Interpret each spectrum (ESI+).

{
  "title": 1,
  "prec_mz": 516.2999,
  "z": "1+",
  "peakList": [[81.0700, 9, "C6H9+"], [95.0855, 10, "C7H11+"], [107.0856, 14, "C8H11+"], [119.0857, 8, "C9H11+"], [126.0221, 100, "C2H8NO3S+"], [127.0254, 8], [128.0179, 33], [133.1015, 10, "C10H13+"], [135.1170, 10, "C10H15+"], [145.1013, 11, "C11H13+"], [147.1171, 10, "C11H15+"], [157.1012, 9, "C12H13+"], [159.1168, 17, "C12H15+"], [160.1201, 8], [161.1324, 9, "C12H17+"], [185.1327, 8, "C14H17+"], [199.1484, 13, "C15H19+"], [200.1519, 12], [201.1639, 9, "C15H21+"], [208.0639, 18, "C7H14NO4S+"], [209.1326, 29, "C16H17+"], [210.0599, 8], [210.1360, 24], [213.1640, 12, "C16H21+"], [214.1674, 12], [227.1430, 25, "C16H19O+"], [227.1793, 9, "C17H23+"], [228.1464, 21], [228.1827, 9], [319.2419, 19, "C24H31+"], [320.2453, 30], [337.2524, 30, "C24H33O+"], [338.2559, 58], [339.2581, 14], [463.2704, 43], [464.2710, 18]]
}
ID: Likely Taurocholic acid, CC(CCC(=O)NCCS(=O)(=O)O)C1CCC2C3C(O)CC4CC(O)CCC4(C)C3CC(O)C12C or a close isomer (C26H45NO7S, [M+H]+). Class: Steroids and steroid derivatives. Estimated probability 0.82. Retention time: 215 s.
Structure candidates for C26H45NO7S [M+H]+, most likely first: 0.12 Taurocholic acid, CC(CCC(=O)NCCS(=O)(=O)O)C1CCC2C3C(O)CC4CC(O)CCC4(C)C3CC(O)C12C; 0.11 CC(CCC(=O)NCCS(=O)(=O)O)C1CCC2C3(O)CCC4CC(O)CCC4(C)C3CC(O)C12C; 0.04 CC(CCC(=O)NCCS(=O)(=O)O)C1CCC2C3C(O)CC4CC(O)CCC4(C)C3C(O)CC12C; 0.73 none of these

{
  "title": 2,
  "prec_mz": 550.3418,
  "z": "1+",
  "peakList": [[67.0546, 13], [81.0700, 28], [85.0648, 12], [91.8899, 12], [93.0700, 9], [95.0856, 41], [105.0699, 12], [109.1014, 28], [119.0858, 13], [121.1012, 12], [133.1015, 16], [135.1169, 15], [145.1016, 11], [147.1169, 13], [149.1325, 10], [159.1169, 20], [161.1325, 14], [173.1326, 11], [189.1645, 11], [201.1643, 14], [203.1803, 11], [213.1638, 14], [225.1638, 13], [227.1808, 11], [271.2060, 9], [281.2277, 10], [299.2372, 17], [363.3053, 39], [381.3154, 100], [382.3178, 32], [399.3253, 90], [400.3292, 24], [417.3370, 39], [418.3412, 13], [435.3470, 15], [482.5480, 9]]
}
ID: C27H52NO8S+; most likely C27H48O8S as [M+NH4]+. No structure assigned. Retention time: 225 s.

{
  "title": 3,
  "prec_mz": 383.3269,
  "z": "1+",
  "peakList": [[52.9174, 6], [55.0547, 7, "C4H7+"], [56.9511, 5], [57.0227, 5], [61.9193, 5], [67.0545, 7, "C5H7+"], [70.0654, 24, "C4H8N+"], [72.0810, 53, "C4H10N+"], [73.0844, 8], [81.0701, 12, "C6H9+"], [91.8889, 10], [95.0855, 14, "C7H11+"], [109.1014, 9, "C8H13+"], [145.0063, 6], [159.1458, 7], [194.9889, 6], [253.0797, 8], [318.7597, 8], [334.7098, 7], [348.2894, 67, "C22H38NO2+ (loss of H2O + NH3)"], [349.2924, 20], [365.3160, 100, "C22H41N2O2+ (loss of H2O)"], [366.3191, 27]]
}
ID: C22H43N2O3+; most likely C22H42N2O3 as [M+H]+. No structure assigned. Estimated probability 0.89. Retention time: 236 s.

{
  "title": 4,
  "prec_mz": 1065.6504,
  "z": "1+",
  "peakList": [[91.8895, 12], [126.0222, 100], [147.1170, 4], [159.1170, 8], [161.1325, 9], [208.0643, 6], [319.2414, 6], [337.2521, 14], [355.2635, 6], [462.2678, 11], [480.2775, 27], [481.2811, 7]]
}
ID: Small ions: 161.1325 C12H17+, 159.1170 C12H15+. Retention time: 195 s.

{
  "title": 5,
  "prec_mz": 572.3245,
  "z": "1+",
  "peakList": [[74.0967, 12, "C4H12N+"], [91.8888, 15], [95.0855, 10, "C7H11+"], [107.0856, 6, "C8H11+"], [116.0707, 10, "C5H10NO2+"], [119.0857, 7, "C9H11+"], [120.0808, 7, "C8H10N+"], [126.0222, 100, "C2H8NO3S+"], [139.0756, 6, "C8H11O2+"], [143.0859, 7, "C11H11+"], [145.1013, 9, "C11H13+"], [147.1171, 11, "C11H15+"], [159.1170, 9, "C12H15+"], [161.1325, 5, "C12H17+"], [170.0815, 5, "C8H12NO3+"], [171.1171, 6, "C13H15+"], [173.1328, 9, "C13H17+"], [185.1332, 9, "C14H17+"], [187.1488, 8, "C14H19+"], [197.1326, 6, "C15H17+"], [199.1489, 6, "C15H19+"], [211.1482, 7, "C16H19+"], [212.8903, 5], [213.1635, 12, "C16H21+"], [236.0587, 13, "C8H14NO5S+"], [253.1949, 15, "C19H25+"], [319.2422, 16], [322.7593, 6], [337.2525, 7], [337.2731, 6, "C21H37O3+"], [365.2845, 8, "C26H37O+"], [375.2693, 7, "C27H35O+"], [398.8698, 5], [415.7534, 7], [497.5518, 7], [510.0110, 7]]
}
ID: Tentative composition C29H50NO8S+. Estimated probability 0.52. Retention time: 211 s.

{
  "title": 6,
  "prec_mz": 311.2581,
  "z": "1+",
  "peakList": [[55.0547, 13, "C4H7+"], [67.0546, 34, "C5H7+"], [69.0702, 13, "C5H9+"], [71.0495, 16, "C4H7O+"], [79.0543, 11, "C6H7+"], [81.0700, 67, "C6H9+"], [82.0734, 7], [83.0856, 19, "C6H11+"], [85.0649, 12, "C5H9O+"], [90.9767, 14], [91.8891, 8], [93.0700, 14, "C7H9+"], [95.0856, 67, "C7H11+"], [97.0648, 6, "C6H9O+"], [97.1012, 9, "C7H13+"], [98.9842, 100], [105.0701, 7, "C8H9+"], [106.9505, 7], [107.0857, 15, "C8H11+"], [109.1014, 42, "C8H13+"], [111.0809, 7, "C7H11O+"], [119.0858, 12, "C9H11+"], [121.1014, 25, "C9H13+"], [123.1171, 18, "C9H15+"], [133.1017, 16, "C10H13+"], [135.1172, 18, "C10H15+"], [137.1326, 7, "C10H17+"], [145.1019, 11, "C11H13+"], [147.1170, 14, "C11H15+"], [155.0468, 12], [161.1326, 14, "C12H17+"], [211.1096, 10], [243.2112, 7, "C18H27+ (loss of CH8O3)"], [261.2203, 7], [279.2317, 22, "C18H31O2+ (loss of CH4O)"], [311.2585, 12, "C19H35O3+ (precursor)"]]
}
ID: Composition C19H35O3+; not identified further. Class: Fatty Acyls. Estimated probability 1.00. Retention time: 319 s.

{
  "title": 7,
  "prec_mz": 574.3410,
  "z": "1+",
  "peakList": [[81.0701, 5, "C6H9+"], [95.0858, 5, "C7H11+"], [109.1014, 4, "C8H13+"], [123.0807, 5, "C8H11O+"], [126.0222, 100, "C2H8NO3S+"], [135.1172, 5, "C10H15+"], [147.1172, 6, "C11H15+"], [159.1168, 11, "C12H15+"], [161.1323, 7, "C12H17+"], [207.0652, 6, "C11H11O4+"], [211.1483, 5, "C16H19+"], [241.1600, 5, "C17H21O+"], [253.1942, 4], [319.2435, 5], [337.2527, 13], [355.2630, 5], [480.2762, 10]]
}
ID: C29H52NO8S+; most likely C29H51NO8S as [M+H]+. No structure assigned. Class: Steroids and steroid derivatives. Estimated probability 0.74. Retention time: 193 s.

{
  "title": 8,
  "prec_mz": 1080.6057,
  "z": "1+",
  "peakList": [[91.8891, 15], [95.0855, 8, "C7H11+"], [107.0857, 11, "C8H11+"], [121.0655, 7, "C8H9O+"], [124.8844, 6], [126.0222, 100, "C2H8NO3S+"], [145.1017, 11, "C11H13+"], [147.1171, 7, "C11H15+"], [157.1019, 7, "C12H13+"], [159.1167, 13, "C12H15+"], [171.1171, 10, "C13H15+"], [173.1327, 10, "C13H17+"], [197.1328, 17, "C15H17+"], [199.1483, 9, "C15H19+"], [224.0585, 14, "C7H14NO5S+"], [227.1792, 9, "C17H23+"], [253.1952, 19, "C19H25+"], [271.2060, 7, "C19H27O+"], [277.0484, 6], [283.2424, 9, "C21H31+"], [307.2415, 35], [308.2447, 9], [322.8233, 6], [335.2369, 24], [418.8308, 7], [460.2522, 11], [478.2624, 89], [479.2657, 25], [496.2730, 17], [507.0894, 6], [514.2845, 12], [516.5229, 6], [549.4498, 8], [624.9067, 8], [719.9457, 7], [945.0544, 8]]
}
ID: Tentative composition C52H94N3O16S2+. Class: Steroids and steroid derivatives. Another ion of the same compound would help confirm this. Estimated probability 0.71. Retention time: 203 s.

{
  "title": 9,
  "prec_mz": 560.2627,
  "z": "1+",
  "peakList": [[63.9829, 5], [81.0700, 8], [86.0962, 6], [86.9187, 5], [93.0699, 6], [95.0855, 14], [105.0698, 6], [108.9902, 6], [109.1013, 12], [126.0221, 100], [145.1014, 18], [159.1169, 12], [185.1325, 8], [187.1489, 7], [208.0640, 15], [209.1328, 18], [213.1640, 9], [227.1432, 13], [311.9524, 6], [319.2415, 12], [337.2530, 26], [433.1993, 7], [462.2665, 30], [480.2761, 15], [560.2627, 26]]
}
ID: Small ions: 159.1169 C12H15+, 145.1014 C11H13+, 109.1013 C8H13+, 105.0698 C8H9+, 95.0855 C7H11+, 93.0699 C7H9+, 86.0962 C5H12N+, 81.0700 C6H9+. Retention time: 227 s.

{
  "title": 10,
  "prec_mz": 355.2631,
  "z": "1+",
  "peakList": [[55.0547, 5, "C4H7+"], [58.9605, 5], [83.0856, 7, "C6H11+"], [85.0286, 13, "C4H5O2+"], [90.9767, 26], [91.8898, 9], [93.0699, 13, "C7H9+"], [95.0399, 6], [95.0855, 13, "C7H11+"], [96.9879, 5], [105.0700, 14, "C8H9+"], [107.0857, 12, "C8H11+"], [109.1014, 16, "C8H13+"], [119.0857, 11, "C9H11+"], [121.1015, 7, "C9H13+"], [130.9677, 7], [131.0859, 8, "C10H11+"], [133.1013, 10, "C10H13+"], [147.1172, 10, "C11H15+"], [148.1211, 6], [159.1170, 16, "C12H15+"], [161.1327, 11, "C12H17+"], [173.1329, 8, "C13H17+"], [183.0810, 6, "C13H11O+"], [213.1642, 17, "C16H21+"], [220.9350, 14], [241.1953, 7, "C18H25+"], [245.2594, 7], [247.1689, 7, "C16H23O2+"], [259.1694, 11, "C17H23O2+ (loss of C7H12)"], [288.9218, 10], [319.2419, 10, "C24H31+ (loss of 2 H2O)"], [322.3522, 6], [324.7508, 7], [355.2635, 100, "C24H35O2+ (precursor)"]]
}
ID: C24H35O2+; most likely C24H38O4 as [M+H-2H2O]+. No structure assigned. Class: Steroids and steroid derivatives. Estimated probability 0.77. Retention time: 257 s.
Structure candidates for C24H38O4 [M+H-2H2O]+, most likely first: 0.25 Apocholic acid, CC(CCC(=O)O)C1CCC2=C3CCC4CC(O)CCC4(C)C3CC(O)C21C; 0.11 CC(CCC(=O)O)C1CCC2C3C(O)CC4CCC=CC4(C)C3CC(O)C12C; 0.64 none of these

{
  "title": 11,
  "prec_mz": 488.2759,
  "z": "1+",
  "peakList": [[70.0654, 22, "C4H8N+"], [86.0965, 100, "C5H12N+"], [87.0999, 5], [116.0708, 99, "C5H10NO2+"], [117.0741, 6]]
}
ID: Tentative composition C26H38N3O6+. Class: Carboxylic acids and derivatives. Estimated probability 0.88. Retention time: 270 s.

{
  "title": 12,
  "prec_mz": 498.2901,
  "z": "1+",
  "peakList": [[70.0655, 7, "C4H8N+"], [72.0811, 11, "C4H10N+"], [81.0700, 7, "C6H9+"], [86.0965, 7, "C5H12N+"], [91.8897, 10], [93.0699, 8, "C7H9+"], [105.0701, 9, "C8H9+"], [107.0855, 8, "C8H11+"], [109.1013, 10, "C8H13+"], [119.0860, 7, "C9H11+"], [121.1015, 11, "C9H13+"], [126.0223, 100, "C2H8NO3S+"], [135.1171, 9, "C10H15+"], [137.0968, 9, "C9H13O+"], [145.1016, 8, "C11H13+"], [147.1172, 8, "C11H15+"], [159.1168, 16, "C12H15+"], [161.1324, 26, "C12H17+"], [166.9739, 7], [173.1330, 7, "C13H17+"], [177.0004, 7, "C9H5O2S+"], [177.0547, 44, "C10H9O3+"], [177.1277, 8, "C12H17O+"], [199.1486, 11, "C15H19+"], [208.0642, 21, "C7H14NO4S+"], [213.1637, 10, "C16H21+"], [216.1023, 7, "C13H14NO2+"], [234.1124, 30, "C13H16NO3+"], [279.8630, 7], [305.7968, 7], [319.2419, 10, "C24H31+"], [336.2391, 7, "C16H34NO6+"], [337.2526, 24, "C24H33O+"], [448.4903, 7], [450.2696, 12, "C25H40NO4S+ (loss of CH4O2)"], [462.2670, 23, "C26H40NO4S+ (loss of 2 H2O)"]]
}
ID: Tentative composition C26H44NO6S+. Class: Steroids and steroid derivatives. Estimated probability 0.87. Retention time: 180 s.

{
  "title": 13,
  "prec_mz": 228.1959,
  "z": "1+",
  "peakList": [[55.0547, 24, "C4H7+"], [67.0546, 36, "C5H7+"], [69.0702, 29, "C5H9+"], [80.9480, 25], [81.0700, 47, "C6H9+"], [83.0857, 32, "C6H11+"], [90.1167, 11], [90.9767, 100], [91.9801, 28], [92.9808, 17], [95.0856, 94, "C7H11+"], [97.0649, 15, "C6H9O+"], [97.1013, 30, "C7H13+"], [100.1121, 68, "C6H14N+"], [109.1014, 43, "C8H13+"], [116.1072, 13, "C6H14NO+"], [116.9519, 30], [117.9597, 24], [118.9633, 11], [118.9674, 27], [119.0857, 14, "C9H11+"], [119.9754, 41], [133.1012, 16, "C10H13+ (loss of C3H13NO2)"], [137.0965, 14], [145.9546, 17], [147.1171, 22, "C11H15+ (loss of C2H11NO2)"], [163.9650, 52], [175.1483, 53, "C13H19+ (loss of 2 H2O + NH3)"], [176.1509, 11], [183.9874, 11], [184.0993, 12], [193.1593, 17, "C13H21O+ (loss of H2O + NH3)"], [209.0873, 11], [211.7984, 12], [212.1648, 17, "C12H22NO2+ (loss of CH4)"], [212.8984, 11]]
}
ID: Composition C13H26NO2+; not identified further. Estimated probability 1.00. Retention time: 351 s.

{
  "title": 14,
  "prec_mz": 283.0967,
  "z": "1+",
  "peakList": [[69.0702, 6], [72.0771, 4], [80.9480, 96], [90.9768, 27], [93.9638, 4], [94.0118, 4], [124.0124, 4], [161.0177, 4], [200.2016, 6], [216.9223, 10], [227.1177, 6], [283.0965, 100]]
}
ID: Tentative composition C17H15O4+. This scan alone may not settle the call. Some main peaks are unassigned, so the spectrum may be mixed. Retention time: 336 s.

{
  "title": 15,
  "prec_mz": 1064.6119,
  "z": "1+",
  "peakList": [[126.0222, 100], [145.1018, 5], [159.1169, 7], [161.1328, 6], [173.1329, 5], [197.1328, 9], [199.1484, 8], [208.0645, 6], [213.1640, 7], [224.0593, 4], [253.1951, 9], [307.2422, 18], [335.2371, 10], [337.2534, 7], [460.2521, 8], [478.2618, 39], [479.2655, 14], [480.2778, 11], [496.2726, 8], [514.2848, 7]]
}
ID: Small ions: 161.1328 C12H17+, 159.1169 C12H15+, 145.1018 C11H13+. Retention time: 201 s.

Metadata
Sample origin: Mus musculus
MS platform: Q Exactive
Preparation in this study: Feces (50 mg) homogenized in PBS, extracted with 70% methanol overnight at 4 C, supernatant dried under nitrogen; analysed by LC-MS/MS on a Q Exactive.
Treatment: mono-colonized with Bifidobacterium longum
Material: feces
Dataset: Mono-Colonized GF Reporter Mice
